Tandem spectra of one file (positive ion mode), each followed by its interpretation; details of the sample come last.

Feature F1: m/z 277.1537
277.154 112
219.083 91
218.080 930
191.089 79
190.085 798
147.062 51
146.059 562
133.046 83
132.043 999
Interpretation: Losses from the precursor: C3H9N to 218.080. Assigned ions: 218.080 C12H12NO3+, 190.085 C11H12NO2+, 132.043 C8H6NO+. Ion formula probably C15H21N2O3+. (p = 0.81). Observed at 1.0 min.
Ranked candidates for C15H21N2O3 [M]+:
- C[N+](C)(C)CCOC(=O)CC1C(=O)Nc2ccccc21 (in silico) 0.13
- other 0.87

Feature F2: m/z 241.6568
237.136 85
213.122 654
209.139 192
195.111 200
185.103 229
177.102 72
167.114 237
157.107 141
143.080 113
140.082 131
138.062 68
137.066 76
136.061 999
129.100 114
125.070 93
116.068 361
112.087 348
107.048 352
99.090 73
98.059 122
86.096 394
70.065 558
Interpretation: Unassigned. Observed at 1.1 min.

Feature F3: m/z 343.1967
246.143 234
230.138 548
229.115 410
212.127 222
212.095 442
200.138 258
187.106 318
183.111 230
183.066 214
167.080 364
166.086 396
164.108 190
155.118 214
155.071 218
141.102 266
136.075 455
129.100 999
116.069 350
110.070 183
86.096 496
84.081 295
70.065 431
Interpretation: By mass alone: 155.118 C8H15N2O+, 141.102 C7H13N2O+, 116.069 C5H10NO2+, 86.096 C5H12N+, 84.081 C5H10N+, 70.065 C4H8N+. Candidate ion formulas, none certain: C15H27N4O5+ (89% of fragment height). Observed at 1.1 min.

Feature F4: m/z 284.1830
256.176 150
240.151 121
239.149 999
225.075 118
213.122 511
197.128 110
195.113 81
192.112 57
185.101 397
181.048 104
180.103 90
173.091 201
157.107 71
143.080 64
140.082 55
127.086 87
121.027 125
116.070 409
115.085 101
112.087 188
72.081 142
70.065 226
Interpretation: By mass alone: 116.070 C5H10NO2+, 72.081 C4H10N+, 70.065 C4H8N+. Observed at 1.0 min.

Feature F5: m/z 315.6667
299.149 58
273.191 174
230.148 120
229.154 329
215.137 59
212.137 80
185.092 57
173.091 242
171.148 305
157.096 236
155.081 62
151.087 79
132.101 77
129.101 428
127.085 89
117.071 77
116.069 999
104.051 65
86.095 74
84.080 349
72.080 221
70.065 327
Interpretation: By mass alone: 86.095 C5H12N+, 84.080 C5H10N+, 72.080 C4H10N+, 70.065 C4H8N+. Observed at 0.9 min.

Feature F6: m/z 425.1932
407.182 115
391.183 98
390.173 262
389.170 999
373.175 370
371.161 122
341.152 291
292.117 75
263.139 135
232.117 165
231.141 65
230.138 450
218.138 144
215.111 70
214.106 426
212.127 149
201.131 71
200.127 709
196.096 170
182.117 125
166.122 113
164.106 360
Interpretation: Losses from the precursor: H2O to 407.182, 2 H2O to 389.170, 3 H2O to 371.161, C6H10O5 to 263.139. Ion formula probably C20H29N2O8+. (p = 0.52). Observed at 1.0 min.
Ranked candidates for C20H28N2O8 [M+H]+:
- O=C(O)C(Cc1ccccc1)NC(=O)C1CCCN1CC1(O)OC(CO)C(O)C1O (in silico) 0.09
- O=C(O)C(Cc1ccccc1)NC(=O)C1CCCN1CC(=O)C(O)C(O)C(O)CO (in silico) 0.04
- other 0.87

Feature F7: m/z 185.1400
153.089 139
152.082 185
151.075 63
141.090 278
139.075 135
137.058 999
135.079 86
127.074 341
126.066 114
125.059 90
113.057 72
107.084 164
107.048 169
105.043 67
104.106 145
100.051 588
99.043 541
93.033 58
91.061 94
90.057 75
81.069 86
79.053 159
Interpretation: Losses from the precursor: C3H9N to 126.066. By mass alone: 104.106 C5H14NO+. Observed at 1.2 min.

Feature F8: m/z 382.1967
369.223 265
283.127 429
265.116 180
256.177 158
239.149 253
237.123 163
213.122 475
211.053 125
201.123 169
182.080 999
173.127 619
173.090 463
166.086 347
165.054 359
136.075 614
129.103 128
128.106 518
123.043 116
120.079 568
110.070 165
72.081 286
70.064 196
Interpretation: Ion formula probably C18H28N3O6+. (p = 0.58). Observed at 1.1 min.
Ranked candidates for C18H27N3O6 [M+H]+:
- Thr-Val-Tyr, CC(C)C(NC(=O)C(N)C(C)O)C(=O)NC(Cc1ccc(O)cc1)C(=O)O 0.19
- Ser-Leu-Tyr, CC(C)CC(NC(=O)C(N)CO)C(=O)NC(Cc1ccc(O)cc1)C(=O)O 0.10
- Val-Thr-Tyr, CC(C)C(N)C(=O)NC(C(=O)NC(Cc1ccc(O)cc1)C(=O)O)C(C)O 0.07
- Ser-Ile-Tyr, CCC(C)C(NC(=O)C(N)CO)C(=O)NC(Cc1ccc(O)cc1)C(=O)O 0.06
- other 0.58

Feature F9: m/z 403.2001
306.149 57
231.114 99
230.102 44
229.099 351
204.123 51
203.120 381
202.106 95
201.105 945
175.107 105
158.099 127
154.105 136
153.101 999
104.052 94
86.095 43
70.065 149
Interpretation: Ion formula probably C17H31N4O5S+. (p = 0.59). Observed at 1.1 min.
Ranked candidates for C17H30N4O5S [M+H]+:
- CSCCC(NC(=O)C1CCCN1)C(=O)NC(C(=O)NCC(=O)O)C(C)C (in silico) 0.05
- CCOC(=O)C(CCC(N)=O)NC(=O)C(CCSC)NC(=O)C1CCCN1 (in silico) 0.04
- CSCCC(NC(=O)C1CCCN1)C(=O)NCC(=O)NC(C(=O)O)C(C)C (in silico) 0.03
- other 0.88

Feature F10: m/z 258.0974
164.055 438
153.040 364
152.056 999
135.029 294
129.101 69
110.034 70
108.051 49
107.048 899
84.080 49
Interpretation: Tentatively 2-[(4-hydroxyphenyl)methylamino]-1,7-dihydropurin-6-one, O=c1[nH]c(NCc2ccc(O)cc2)nc2nc[nH]c12 or a related isomer (C12H11N5O2, [M+H]+). (p = 0.51). Observed at 1.0 min.
Ranked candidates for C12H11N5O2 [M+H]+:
- 2-[(4-hydroxyphenyl)methylamino]-1,7-dihydropurin-6-one, O=c1[nH]c(NCc2ccc(O)cc2)nc2nc[nH]c12 0.30
- other 0.70

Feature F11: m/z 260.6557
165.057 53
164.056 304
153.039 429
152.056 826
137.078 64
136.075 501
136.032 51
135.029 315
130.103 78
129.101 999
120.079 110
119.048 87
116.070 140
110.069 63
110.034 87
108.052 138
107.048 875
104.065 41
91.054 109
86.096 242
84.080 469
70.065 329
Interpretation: No confident match or formula. Observed at 1.0 min.

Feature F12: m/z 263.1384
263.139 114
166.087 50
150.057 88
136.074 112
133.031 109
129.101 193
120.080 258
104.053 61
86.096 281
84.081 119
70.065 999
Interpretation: Likely Prolylyphenylalanine, O=C(O)C(Cc1ccccc1)NC(=O)C1CCCN1 or a close isomer (C14H18N2O3, [M+H]+). (p = 0.74). Observed at 1.0 min.
Ranked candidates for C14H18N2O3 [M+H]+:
- Prolylyphenylalanine, O=C(O)C(Cc1ccccc1)NC(=O)C1CCCN1 0.74
- other 0.26

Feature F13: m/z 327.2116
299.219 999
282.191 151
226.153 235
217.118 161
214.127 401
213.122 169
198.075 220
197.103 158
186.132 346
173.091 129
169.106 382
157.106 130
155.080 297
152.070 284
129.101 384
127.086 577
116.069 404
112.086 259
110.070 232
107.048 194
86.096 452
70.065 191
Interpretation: Losses from the precursor: CH3NO to 282.191. By mass alone: 116.069 C5H10NO2+, 86.096 C5H12N+, 70.065 C4H8N+. Observed at 0.9 min.

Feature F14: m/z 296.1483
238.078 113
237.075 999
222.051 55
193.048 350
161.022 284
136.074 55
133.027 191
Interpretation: Losses from the precursor: C3H9N to 237.075. [M]+ of C15H22NO5; best candidate, uncertain: COc1cc(C=CC(=O)OCC[N+](C)(C)C)cc(O)c1O. (p = 0.68). Observed at 1.1 min.
Ranked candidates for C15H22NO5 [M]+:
- COc1cc(C=CC(=O)OCC[N+](C)(C)C)cc(O)c1O 0.68
- other 0.32

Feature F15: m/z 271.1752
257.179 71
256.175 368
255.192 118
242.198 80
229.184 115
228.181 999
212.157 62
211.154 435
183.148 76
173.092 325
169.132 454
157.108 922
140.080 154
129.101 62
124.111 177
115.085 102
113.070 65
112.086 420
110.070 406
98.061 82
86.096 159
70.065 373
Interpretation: Losses from the precursor: C2H4O2 to 211.154. By mass alone: 124.111 C8H14N+, 115.085 C5H11N2O+, 113.070 C5H9N2O+, 98.061 C5H8NO+, 86.096 C5H12N+, 70.065 C4H8N+. Observed at 1.1 min.

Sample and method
Source given for the study: food metagenome
MS platform: maXis
Preparation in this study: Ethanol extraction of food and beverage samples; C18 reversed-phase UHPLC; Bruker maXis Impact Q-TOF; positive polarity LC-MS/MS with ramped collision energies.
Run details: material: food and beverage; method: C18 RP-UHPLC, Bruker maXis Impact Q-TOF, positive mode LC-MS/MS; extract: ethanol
Project: Global Foodomics dataset 3500
